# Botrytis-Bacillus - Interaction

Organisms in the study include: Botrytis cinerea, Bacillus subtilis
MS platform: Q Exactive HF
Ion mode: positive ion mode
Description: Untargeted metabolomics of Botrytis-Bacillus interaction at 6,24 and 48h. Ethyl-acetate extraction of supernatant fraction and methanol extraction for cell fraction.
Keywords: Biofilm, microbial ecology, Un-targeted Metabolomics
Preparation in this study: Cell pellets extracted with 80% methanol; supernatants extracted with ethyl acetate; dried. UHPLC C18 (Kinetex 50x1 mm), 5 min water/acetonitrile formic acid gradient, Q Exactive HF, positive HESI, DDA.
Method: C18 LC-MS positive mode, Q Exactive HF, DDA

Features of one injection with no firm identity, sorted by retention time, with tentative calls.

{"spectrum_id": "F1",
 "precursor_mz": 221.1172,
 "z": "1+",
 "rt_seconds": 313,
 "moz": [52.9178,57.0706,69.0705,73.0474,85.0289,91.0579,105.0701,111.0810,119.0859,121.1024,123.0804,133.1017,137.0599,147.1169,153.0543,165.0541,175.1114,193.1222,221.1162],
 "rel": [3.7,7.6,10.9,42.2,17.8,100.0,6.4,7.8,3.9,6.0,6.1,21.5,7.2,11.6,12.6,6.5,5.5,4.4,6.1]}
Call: Ion formula C13H17O3+; adduct and structure open. Some main peaks are unassigned, so the spectrum may be mixed.

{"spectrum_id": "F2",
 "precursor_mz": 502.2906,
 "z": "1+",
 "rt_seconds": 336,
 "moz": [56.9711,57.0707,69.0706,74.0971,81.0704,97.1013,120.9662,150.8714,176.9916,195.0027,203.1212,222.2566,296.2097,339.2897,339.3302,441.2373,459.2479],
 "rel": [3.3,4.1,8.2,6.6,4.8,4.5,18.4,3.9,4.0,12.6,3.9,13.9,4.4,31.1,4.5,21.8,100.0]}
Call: Ion formula C23H46NNaO7P+; adduct and structure open.

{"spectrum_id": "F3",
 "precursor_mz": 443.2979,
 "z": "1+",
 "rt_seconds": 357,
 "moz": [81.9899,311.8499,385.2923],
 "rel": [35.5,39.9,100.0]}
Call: Best ion formula, uncertain: C22H44NaO7+. Another ion of the same compound would help confirm this.

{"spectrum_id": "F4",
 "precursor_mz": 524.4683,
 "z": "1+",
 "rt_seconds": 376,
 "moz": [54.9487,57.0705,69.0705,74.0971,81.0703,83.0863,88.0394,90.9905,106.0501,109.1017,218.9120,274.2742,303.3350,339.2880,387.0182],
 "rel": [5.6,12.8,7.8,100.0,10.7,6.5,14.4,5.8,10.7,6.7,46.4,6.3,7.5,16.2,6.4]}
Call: Small ions: 109.1017 C8H13+, 106.0501 C3H8NO3+, 88.0394 C3H6NO2+, 81.0703 C6H9+, 74.0971 C4H12N+, 69.0705 C5H9+, 57.0705 C4H9+.

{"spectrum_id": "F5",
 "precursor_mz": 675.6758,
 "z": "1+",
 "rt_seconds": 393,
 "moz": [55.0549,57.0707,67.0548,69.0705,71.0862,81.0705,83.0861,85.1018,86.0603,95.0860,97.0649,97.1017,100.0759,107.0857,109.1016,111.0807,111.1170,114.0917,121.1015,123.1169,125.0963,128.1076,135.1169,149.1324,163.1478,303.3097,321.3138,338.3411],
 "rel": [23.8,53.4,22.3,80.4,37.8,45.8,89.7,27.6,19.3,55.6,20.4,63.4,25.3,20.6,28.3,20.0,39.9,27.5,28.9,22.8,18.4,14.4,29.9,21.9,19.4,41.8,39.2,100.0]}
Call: Ion formula C44H87N2O2+; adduct and structure open. Estimated probability 0.99.
Peaks:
55.0549 C4H7+
57.0707 C4H9+
67.0548 C5H7+
69.0705 C5H9+
71.0862 C5H11+
81.0705 C6H9+
83.0861 C6H11+
85.1018 C6H13+
86.0603 C4H8NO+
95.0860 C7H11+
97.0649 C6H9O+
97.1017 C7H13+
100.0759 C5H10NO+
107.0857 C8H11+
109.1016 C8H13+
111.0807 C7H11O+
111.1170 C8H15+
114.0917 C6H12NO+
121.1015 C9H13+
123.1169 C9H15+
125.0963 C8H13O+
128.1076 C7H14NO+
135.1169 C10H15+
149.1324 C11H17+
163.1478 C12H19+
